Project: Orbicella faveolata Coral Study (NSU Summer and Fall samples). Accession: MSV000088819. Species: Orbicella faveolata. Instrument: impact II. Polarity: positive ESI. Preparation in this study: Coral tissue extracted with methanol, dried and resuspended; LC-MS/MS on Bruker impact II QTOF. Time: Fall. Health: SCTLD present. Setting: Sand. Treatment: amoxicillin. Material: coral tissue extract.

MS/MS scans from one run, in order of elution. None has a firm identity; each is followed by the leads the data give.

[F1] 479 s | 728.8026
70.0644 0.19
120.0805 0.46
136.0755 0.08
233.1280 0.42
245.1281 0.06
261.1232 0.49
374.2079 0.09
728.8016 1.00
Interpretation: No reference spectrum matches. No confident formula. Fragments with one fitting formula: 136.0755 C8H10NO+, 120.0805 C8H10N+, 70.0644 C4H8N+.

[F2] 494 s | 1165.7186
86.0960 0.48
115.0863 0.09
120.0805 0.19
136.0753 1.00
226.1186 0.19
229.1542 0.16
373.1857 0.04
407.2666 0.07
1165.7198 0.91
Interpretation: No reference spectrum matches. No confident formula. Fragments with one fitting formula: 136.0753 C8H10NO+, 120.0805 C8H10N+, 115.0863 C5H11N2O+, 86.0960 C5H12N+.

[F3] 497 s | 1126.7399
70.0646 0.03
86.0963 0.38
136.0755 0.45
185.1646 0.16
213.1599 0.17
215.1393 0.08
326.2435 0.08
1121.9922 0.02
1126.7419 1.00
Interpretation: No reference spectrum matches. No confident formula. Fragments with one fitting formula: 136.0755 C8H10NO+, 86.0963 C5H12N+, 70.0646 C4H8N+.

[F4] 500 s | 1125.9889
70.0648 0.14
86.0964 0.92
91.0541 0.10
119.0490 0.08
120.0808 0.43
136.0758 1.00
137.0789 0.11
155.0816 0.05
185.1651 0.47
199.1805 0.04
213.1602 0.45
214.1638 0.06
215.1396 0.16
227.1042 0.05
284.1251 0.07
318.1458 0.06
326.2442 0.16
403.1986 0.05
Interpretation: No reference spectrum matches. No confident formula. Fragments with one fitting formula: 136.0758 C8H10NO+, 120.0808 C8H10N+, 91.0541 C7H7+, 86.0964 C5H12N+, 70.0648 C4H8N+.

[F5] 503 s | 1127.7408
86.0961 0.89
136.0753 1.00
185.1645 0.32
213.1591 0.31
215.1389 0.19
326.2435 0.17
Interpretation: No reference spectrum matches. No confident formula. Fragments with one fitting formula: 136.0753 C8H10NO+, 86.0961 C5H12N+.

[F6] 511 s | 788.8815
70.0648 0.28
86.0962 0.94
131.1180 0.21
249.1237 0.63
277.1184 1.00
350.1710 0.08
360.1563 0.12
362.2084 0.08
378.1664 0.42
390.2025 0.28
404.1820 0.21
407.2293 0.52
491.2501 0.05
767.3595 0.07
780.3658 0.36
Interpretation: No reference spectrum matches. No confident formula. Fragments with one fitting formula: 131.1180 C6H15N2O+, 86.0962 C5H12N+, 70.0648 C4H8N+.

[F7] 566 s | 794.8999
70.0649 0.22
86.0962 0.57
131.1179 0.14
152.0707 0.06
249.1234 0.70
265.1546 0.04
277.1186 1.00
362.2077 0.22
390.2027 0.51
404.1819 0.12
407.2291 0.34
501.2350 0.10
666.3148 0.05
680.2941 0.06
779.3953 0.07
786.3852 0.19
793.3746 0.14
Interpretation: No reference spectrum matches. No confident formula. Fragments with one fitting formula: 152.0707 C8H10NO2+, 131.1179 C6H15N2O+, 86.0962 C5H12N+, 70.0649 C4H8N+.

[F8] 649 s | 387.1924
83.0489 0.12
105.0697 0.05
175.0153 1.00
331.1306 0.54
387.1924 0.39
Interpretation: Ion formula probably C21H27N2O5+. This scan alone may not settle the call.

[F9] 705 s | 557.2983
71.0849 0.12 [C5H11+]
95.0855 0.24 [C7H11+]
109.1013 0.17 [C8H13+]
123.1165 0.08 [C9H15+]
137.1321 0.04 [C10H17+]
239.2368 0.47 [C16H31O+]
257.2484 0.10
313.2738 1.00 [C19H37O3+]
331.2844 0.50 [C19H39O4+]
Interpretation: A weak lead: SQMG 16:0, C25H48O11S, [M+H]+.

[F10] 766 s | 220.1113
92.0491 0.33 [C6H6N+]
115.0538 0.28 [C9H7+]
128.0618 0.38 [C10H8+•]
143.0727 0.45 [C10H9N+•]
202.0779 0.03
204.0813 0.06
220.1116 1.00 [precursor]
Interpretation: Likely N-phenyl-2H-naphthalen-1-imine, C1=Cc2ccccc2C(=Nc2ccccc2)C1 (C16H13N, [M+H]+). Likely class: Naphthalenes.
Ranked candidates for C16H13N [M+H]+: N-phenyl-2H-naphthalen-1-imine, C1=Cc2ccccc2C(=Nc2ccccc2)C1 (72%); N-phenyl-1H-naphthalen-2-imine, C1=Cc2ccccc2CC1=Nc1ccccc1 (6%); not listed (22%)

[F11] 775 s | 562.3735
104.1064 1.00 [C5H14NO+]
132.1012 0.23 [C6H14NO2+]
562.3716 0.57 [precursor]
Interpretation: Tentatively LDGCC 22:6, CCC=CCC=CCC=CCC=CCC=CCC=CCCC(=O)OCC(O)COC(OCC[N+](C)(C)C)C(=O)[O-] or a related isomer (C32H51NO7, [M+H]+).
Ranked candidates for C32H51NO7 [M+H]+: LDGCC 22:6, CCC=CCC=CCC=CCC=CCC=CCC=CCCC(=O)OCC(O)COC(OCC[N+](C)(C)C)C(=O)[O-] (67%); CCC=CCC=CCC=CCC=CCC=CCC=CCCC(=O)OC(CO)COC(OCC[N+](C)(C)C)C(=O)[O-] (in silico) (3%); not listed (30%)

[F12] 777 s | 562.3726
104.1065 1.00 [C5H14NO+]
132.1015 0.24 [C6H14NO2+]
562.3721 0.60 [precursor]
Interpretation: Tentatively LDGCC 22:6, CCC=CCC=CCC=CCC=CCC=CCC=CCCC(=O)OCC(O)COC(OCC[N+](C)(C)C)C(=O)[O-] or a related isomer (C32H51NO7, [M+H]+). Likely class: Glycerolipids.
Ranked candidates for C32H51NO7 [M+H]+: LDGCC 22:6, CCC=CCC=CCC=CCC=CCC=CCC=CCCC(=O)OCC(O)COC(OCC[N+](C)(C)C)C(=O)[O-] (67%); CCC=CCC=CCC=CCC=CCC=CCC=CCCC(=O)OC(CO)COC(OCC[N+](C)(C)C)C(=O)[O-] (in silico) (3%); not listed (30%)

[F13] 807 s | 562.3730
86.0961 0.04 [C5H12N+]
104.1066 1.00 [C5H14NO+]
105.1098 0.06
132.1015 0.27 [C6H14NO2+]
562.3727 0.47 [precursor]
Interpretation: Tentatively LDGCC 22:6, CCC=CCC=CCC=CCC=CCC=CCC=CCCC(=O)OCC(O)COC(OCC[N+](C)(C)C)C(=O)[O-] or a related isomer (C32H51NO7, [M+H]+).
Ranked candidates for C32H51NO7 [M+H]+: LDGCC 22:6, CCC=CCC=CCC=CCC=CCC=CCC=CCCC(=O)OCC(O)COC(OCC[N+](C)(C)C)C(=O)[O-] (66%); CCC=CCC=CCC=CCC=CCC=CCC=CCCC(=O)OC(CO)COC(OCC[N+](C)(C)C)C(=O)[O-] (in silico) (3%); not listed (31%)

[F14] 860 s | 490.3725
86.0958 0.05 [C5H12N+]
104.1066 1.00 [C5H14NO+]
105.1098 0.06
132.1014 0.24 [C6H14NO2+]
490.3731 0.56 [precursor]
Interpretation: [M+H]+ of C26H51NO7; probably LDGCC 16:0, CCCCCCCCCCCCCCCC(=O)OCC(O)COC(OCC[N+](C)(C)C)C(=O)[O-] or a near isomer.
Ranked candidates for C26H51NO7 [M+H]+: LDGCC 16:0, CCCCCCCCCCCCCCCC(=O)OCC(O)COC(OCC[N+](C)(C)C)C(=O)[O-] (84%); not listed (16%)

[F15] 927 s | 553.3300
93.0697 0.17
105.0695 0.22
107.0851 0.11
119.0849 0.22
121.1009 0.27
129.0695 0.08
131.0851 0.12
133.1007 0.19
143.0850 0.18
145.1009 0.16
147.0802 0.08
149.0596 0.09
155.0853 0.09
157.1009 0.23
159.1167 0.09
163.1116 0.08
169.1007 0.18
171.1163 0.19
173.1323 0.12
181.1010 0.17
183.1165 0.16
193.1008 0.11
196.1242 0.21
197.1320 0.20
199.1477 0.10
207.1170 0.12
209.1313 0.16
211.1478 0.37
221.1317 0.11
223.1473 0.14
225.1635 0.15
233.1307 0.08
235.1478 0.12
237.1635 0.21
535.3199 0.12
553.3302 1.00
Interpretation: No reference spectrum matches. Tentative formulas, best first: C37H45O4+, score 0.77. Top candidate: [M+H]+ of C37H44O4. If C37H45O4+: peaks explained: 535.3199 C37H43O3+, 237.1635 C18H21+, 235.1478 C18H19+, 233.1307 C18H17+, 225.1635 C17H21+, 223.1473 C17H19+, 221.1317 C17H17+, 211.1478 C16H19+, 209.1313 C16H17+, 207.1170 C16H15+, 199.1477 C15H19+, 197.1320 C15H17+, 193.1008 C15H13+, 183.1165 C14H15+, 181.1010 C14H13+, 173.1323 C13H17+, 171.1163 C13H15+, 169.1007 C13H13+, 163.1116 C11H15O+, 159.1167 C12H15+, 157.1009 C12H13+, 155.0853 C12H11+, 149.0596 C9H9O2+, 147.0802 C10H11O+, 145.1009 C11H13+, 143.0850 C11H11+, 133.1007 C10H13+, 131.0851 C10H11+, 129.0695 C10H9+, 121.1009 C9H13+, 119.0849 C9H11+, 107.0851 C8H11+, 105.0695 C8H9+, 93.0697 C7H9+. Mass differences fit H2O to 535.3199.

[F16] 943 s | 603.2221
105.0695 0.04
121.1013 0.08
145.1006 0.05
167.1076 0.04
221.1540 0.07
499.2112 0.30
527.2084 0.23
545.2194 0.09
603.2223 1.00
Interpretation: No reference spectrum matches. No confident formula. Fragments with one fitting formula: 145.1006 C11H13+, 121.1013 C9H13+, 105.0695 C8H9+.
